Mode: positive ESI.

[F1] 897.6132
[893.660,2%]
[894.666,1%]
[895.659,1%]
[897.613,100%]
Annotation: Tentative composition C44H90NaO16+. Another ion of the same compound would help confirm this. Retention time: 7.0 min.

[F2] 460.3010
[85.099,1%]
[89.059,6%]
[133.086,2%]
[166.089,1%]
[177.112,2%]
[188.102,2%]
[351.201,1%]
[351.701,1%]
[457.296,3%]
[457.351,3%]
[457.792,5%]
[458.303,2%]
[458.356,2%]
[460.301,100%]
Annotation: Low-mass fragments fit 133.086 C6H13O3+, 89.059 C4H9O2+. Possible markers: 133.086 (polyethylene glycol unit), 89.059 (polyethylene glycol unit). No confident formula. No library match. Retention time: 7.0 min.

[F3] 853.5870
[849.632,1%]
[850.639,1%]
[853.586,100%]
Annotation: Tentative composition C42H86NaO15+. Another ion of the same compound would help confirm this. Retention time: 7.0 min.

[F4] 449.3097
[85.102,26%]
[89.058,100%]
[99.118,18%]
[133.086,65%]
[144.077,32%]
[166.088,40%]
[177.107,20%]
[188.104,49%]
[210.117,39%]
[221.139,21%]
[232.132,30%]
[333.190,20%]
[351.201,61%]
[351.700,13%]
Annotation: Low-mass fragments fit 133.086 C6H13O3+. Possible markers: 133.086 (polyethylene glycol unit). No confident formula. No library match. Retention time: 7.0 min.

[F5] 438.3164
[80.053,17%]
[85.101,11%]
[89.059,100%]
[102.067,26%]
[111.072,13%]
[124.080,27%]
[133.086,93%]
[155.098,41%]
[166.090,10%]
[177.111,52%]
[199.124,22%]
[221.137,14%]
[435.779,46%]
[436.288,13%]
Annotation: Low-mass fragments fit 133.086 C6H13O3+, 89.059 C4H9O2+, 85.101 C6H13+. Possible markers: 133.086 (polyethylene glycol unit), 89.059 (polyethylene glycol unit). No confident formula. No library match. Retention time: 7.0 min.

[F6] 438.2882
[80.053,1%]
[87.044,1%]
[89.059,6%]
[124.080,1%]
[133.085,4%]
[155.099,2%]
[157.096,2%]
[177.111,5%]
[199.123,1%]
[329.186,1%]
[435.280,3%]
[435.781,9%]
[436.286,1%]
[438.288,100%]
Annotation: Low-mass fragments fit 133.085 C6H13O3+, 89.059 C4H9O2+, 87.044 C4H7O2+. Possible markers: 133.085 (polyethylene glycol unit), 89.059 (polyethylene glycol unit). No confident formula. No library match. Retention time: 7.0 min.

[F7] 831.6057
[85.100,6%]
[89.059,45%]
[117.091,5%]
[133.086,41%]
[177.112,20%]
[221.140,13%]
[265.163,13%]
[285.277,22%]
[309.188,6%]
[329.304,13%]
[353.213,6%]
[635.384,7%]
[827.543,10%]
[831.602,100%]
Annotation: Tentative composition C42H87O15+. Retention time: 7.0 min.
Chance of each structure for C42H86O15 [M+H]+: CCCCCCCCCCCCCCOCCOCCOCCOCCOCCOCCOCCOCCOCCOCCOCCOCCOCCOCCO 0.38; none of these 0.62

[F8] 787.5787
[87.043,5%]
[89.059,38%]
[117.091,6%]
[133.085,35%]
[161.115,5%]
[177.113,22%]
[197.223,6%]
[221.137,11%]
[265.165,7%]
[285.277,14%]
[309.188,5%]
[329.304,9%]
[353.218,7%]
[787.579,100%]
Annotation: Low-mass fragments fit 133.085 C6H13O3+, 117.091 C6H13O2+, 89.059 C4H9O2+. Possible markers: 133.085 (polyethylene glycol unit), 89.059 (polyethylene glycol unit). No confident formula. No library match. Retention time: 7.0 min.

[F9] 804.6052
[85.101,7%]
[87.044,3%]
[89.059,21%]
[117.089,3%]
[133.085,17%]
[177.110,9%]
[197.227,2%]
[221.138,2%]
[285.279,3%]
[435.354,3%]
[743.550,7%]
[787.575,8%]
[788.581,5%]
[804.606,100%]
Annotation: Precursor loses NH3 to 787.575. Low-mass fragments fit 89.059 C4H9O2+, 87.044 C4H7O2+, 85.101 C6H13+. Possible markers: 89.059 (polyethylene glycol unit). No confident formula. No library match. Retention time: 7.0 min.

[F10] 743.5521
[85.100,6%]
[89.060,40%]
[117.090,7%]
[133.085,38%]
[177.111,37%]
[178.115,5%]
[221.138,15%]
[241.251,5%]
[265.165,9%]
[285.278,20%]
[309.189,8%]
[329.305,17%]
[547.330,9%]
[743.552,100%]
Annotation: Likely formula C38H78O13 ([M+H]+, ion C38H79O13+). Retention time: 7.0 min.
Chance of each structure for C38H78O13 [M+H]+: CCCCCCCCCCCCCCOCCOCCOCCOCCOCCOCCOCCOCCOCCOCCOCCOCCO 0.46; none of these 0.54

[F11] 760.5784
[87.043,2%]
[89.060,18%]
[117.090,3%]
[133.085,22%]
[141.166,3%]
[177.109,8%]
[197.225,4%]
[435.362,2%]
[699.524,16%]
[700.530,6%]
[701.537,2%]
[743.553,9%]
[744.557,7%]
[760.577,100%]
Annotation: Tentatively CCCCCCCCCCCCCCOCCOCCOCCOCCOCCOCCOCCOCCOCCOCCOCCOCCO or a related isomer (C38H78O13, [M+NH4]+). Retention time: 7.0 min.
Chance of each structure for C38H78O13 [M+NH4]+: CCCCCCCCCCCCCCOCCOCCOCCOCCOCCOCCOCCOCCOCCOCCOCCOCCO 0.40; none of these 0.60

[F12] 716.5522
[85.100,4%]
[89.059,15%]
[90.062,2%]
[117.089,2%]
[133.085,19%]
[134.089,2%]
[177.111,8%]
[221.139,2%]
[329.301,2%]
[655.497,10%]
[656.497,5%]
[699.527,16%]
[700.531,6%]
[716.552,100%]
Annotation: Tentative composition C36H78NO12+. A better scan would help confirm this. Retention time: 7.0 min.

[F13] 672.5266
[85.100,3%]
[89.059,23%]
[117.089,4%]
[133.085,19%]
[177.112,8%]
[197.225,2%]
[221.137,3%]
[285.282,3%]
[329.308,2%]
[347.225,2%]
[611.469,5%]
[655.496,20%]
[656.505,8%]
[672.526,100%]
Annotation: Precursor loses NH3 to 655.496. Low-mass fragments fit 133.085 C6H13O3+, 89.059 C4H9O2+, 85.100 C6H13+. Possible markers: 133.085 (polyethylene glycol unit), 89.059 (polyethylene glycol unit). No confident formula. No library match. Retention time: 7.0 min.

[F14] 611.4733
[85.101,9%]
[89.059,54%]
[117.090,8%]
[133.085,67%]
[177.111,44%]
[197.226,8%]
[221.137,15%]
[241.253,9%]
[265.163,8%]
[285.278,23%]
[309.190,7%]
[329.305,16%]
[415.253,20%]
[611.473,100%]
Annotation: Low-mass fragments fit 133.085 C6H13O3+, 89.059 C4H9O2+, 85.101 C6H13+. Possible markers: 133.085 (polyethylene glycol unit), 89.059 (polyethylene glycol unit). No confident formula. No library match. Retention time: 7.1 min.

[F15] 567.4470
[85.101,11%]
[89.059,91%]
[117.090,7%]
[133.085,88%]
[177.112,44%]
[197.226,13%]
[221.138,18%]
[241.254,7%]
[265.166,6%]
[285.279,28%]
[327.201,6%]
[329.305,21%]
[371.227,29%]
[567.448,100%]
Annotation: Low-mass fragments fit 117.090 C6H13O2+, 89.059 C4H9O2+, 85.101 C6H13+. Possible markers: 89.059 (polyethylene glycol unit). Tentative formulas, best first: C30H63O9+, score 0.75. Top candidate: [M+H]+ of C30H62O9. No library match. Retention time: 7.1 min.

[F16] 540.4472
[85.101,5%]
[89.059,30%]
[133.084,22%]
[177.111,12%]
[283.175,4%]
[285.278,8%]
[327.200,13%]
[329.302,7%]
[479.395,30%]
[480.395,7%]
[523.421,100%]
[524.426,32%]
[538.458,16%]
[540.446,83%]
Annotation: Tentative composition C28H62NO8+. A better scan would help confirm this. Retention time: 7.1 min.

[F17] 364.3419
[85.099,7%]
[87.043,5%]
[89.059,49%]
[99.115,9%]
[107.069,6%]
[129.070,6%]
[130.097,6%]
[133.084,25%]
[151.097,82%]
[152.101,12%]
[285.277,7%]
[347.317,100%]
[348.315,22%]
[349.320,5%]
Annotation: Tentative composition C20H46NO4+. A better scan would help confirm this. Retention time: 7.2 min.

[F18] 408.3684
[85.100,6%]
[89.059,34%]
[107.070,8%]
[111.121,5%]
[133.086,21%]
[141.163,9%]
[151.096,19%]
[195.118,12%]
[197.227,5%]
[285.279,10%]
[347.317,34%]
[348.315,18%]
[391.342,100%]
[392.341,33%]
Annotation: The ion is C22H50NO5+. A better scan would help confirm this. Retention time: 7.2 min.

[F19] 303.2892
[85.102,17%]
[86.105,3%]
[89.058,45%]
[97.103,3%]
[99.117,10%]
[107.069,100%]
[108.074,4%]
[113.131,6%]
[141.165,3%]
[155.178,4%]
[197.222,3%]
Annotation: Tentative composition C18H39O3+. A better scan would help confirm this. Retention time: 7.2 min.
Chance of each structure for C18H38O3 [M+H]+: 2-(2-tetradecoxyethoxy)ethanol, CCCCCCCCCCCCCCOCCOCCO 0.10; 2-methoxy-3-tetradecoxypropan-1-ol, CCCCCCCCCCCCCCOCC(CO)OC 0.06; 2-(2-tetradecan-4-yloxyethoxy)ethanol, CCCCCCCCCCC(CCC)OCCOCCO 0.05; 2-(2-tetradecan-7-yloxyethoxy)ethanol, CCCCCCCC(CCCCCC)OCCOCCO 0.03; 2-[2-(8-ethyldodecan-6-yloxy)ethoxy]ethanol, CCCCCC(CC(CC)CCCC)OCCOCCO 0.03; none of these 0.73

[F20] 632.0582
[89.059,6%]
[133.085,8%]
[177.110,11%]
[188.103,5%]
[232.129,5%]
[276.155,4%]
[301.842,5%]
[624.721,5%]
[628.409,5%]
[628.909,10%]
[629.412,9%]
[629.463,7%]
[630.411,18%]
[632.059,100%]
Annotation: Low-mass fragments fit 133.085 C6H13O3+, 89.059 C4H9O2+. Possible markers: 133.085 (polyethylene glycol unit), 89.059 (polyethylene glycol unit). No confident formula. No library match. Retention time: 7.2 min.

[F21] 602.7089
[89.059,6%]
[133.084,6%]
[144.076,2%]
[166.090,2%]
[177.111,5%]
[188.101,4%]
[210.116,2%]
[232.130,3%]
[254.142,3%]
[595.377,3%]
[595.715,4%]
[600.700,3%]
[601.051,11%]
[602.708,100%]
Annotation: Low-mass fragments fit 144.076 C5H10N3O2+, 89.059 C4H9O2+. Possible markers: 89.059 (polyethylene glycol unit). No confident formula. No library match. Retention time: 7.2 min.

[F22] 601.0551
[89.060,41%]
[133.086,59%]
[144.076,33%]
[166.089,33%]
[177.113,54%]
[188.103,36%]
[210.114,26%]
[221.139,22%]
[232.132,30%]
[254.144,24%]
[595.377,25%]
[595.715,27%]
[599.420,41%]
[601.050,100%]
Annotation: Low-mass fragments fit 144.076 C5H10N3O2+, 133.086 C6H13O3+, 89.060 C4H9O2+. Possible markers: 133.086 (polyethylene glycol unit), 89.060 (polyethylene glycol unit). No confident formula. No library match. Retention time: 7.2 min.

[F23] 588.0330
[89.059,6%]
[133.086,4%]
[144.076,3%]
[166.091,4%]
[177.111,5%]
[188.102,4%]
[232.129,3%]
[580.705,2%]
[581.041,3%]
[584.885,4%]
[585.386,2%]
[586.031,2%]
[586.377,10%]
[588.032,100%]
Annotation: Low-mass fragments fit 144.076 C5H10N3O2+, 133.086 C6H13O3+, 89.059 C4H9O2+. Possible markers: 133.086 (polyethylene glycol unit), 89.059 (polyethylene glycol unit). No confident formula. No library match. Retention time: 7.2 min.

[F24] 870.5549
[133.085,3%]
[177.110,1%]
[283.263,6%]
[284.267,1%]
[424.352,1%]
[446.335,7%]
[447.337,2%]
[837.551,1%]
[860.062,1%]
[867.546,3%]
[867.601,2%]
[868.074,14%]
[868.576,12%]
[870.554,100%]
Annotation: Low-mass fragments fit 133.085 C6H13O3+. Possible markers: 133.085 (polyethylene glycol unit). No confident formula. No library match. Retention time: 7.2 min.

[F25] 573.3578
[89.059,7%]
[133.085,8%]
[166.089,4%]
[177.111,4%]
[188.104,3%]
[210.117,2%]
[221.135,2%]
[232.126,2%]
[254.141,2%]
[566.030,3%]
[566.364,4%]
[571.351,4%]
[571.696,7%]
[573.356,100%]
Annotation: Low-mass fragments fit 133.085 C6H13O3+, 89.059 C4H9O2+. Possible markers: 133.085 (polyethylene glycol unit), 89.059 (polyethylene glycol unit). No confident formula. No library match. Retention time: 7.3 min.

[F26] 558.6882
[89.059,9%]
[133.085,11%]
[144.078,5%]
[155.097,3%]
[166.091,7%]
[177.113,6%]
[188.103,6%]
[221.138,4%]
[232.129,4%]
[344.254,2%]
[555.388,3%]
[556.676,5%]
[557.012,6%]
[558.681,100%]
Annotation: Low-mass fragments fit 89.059 C4H9O2+. Possible markers: 89.059 (polyethylene glycol unit). No confident formula. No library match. Retention time: 7.3 min.

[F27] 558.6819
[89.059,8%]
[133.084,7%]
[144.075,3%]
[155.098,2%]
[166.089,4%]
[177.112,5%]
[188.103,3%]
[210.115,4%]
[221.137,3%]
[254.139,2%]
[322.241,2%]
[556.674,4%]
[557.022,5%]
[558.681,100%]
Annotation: Low-mass fragments fit 144.075 C5H10N3O2+, 89.059 C4H9O2+. Possible markers: 89.059 (polyethylene glycol unit). No confident formula. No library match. Retention time: 7.3 min.

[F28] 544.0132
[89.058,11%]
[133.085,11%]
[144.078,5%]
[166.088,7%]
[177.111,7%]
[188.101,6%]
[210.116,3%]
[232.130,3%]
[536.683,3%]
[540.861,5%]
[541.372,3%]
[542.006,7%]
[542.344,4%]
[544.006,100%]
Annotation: Low-mass fragments fit 133.085 C6H13O3+. Possible markers: 133.085 (polyethylene glycol unit). No confident formula. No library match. Retention time: 7.3 min.

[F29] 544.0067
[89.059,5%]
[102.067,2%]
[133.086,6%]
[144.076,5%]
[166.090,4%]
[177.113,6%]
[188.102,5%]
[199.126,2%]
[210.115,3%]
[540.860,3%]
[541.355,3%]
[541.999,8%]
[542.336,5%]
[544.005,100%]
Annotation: Low-mass fragments fit 144.076 C5H10N3O2+, 89.059 C4H9O2+. Possible markers: 89.059 (polyethylene glycol unit). No confident formula. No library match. Retention time: 7.3 min.
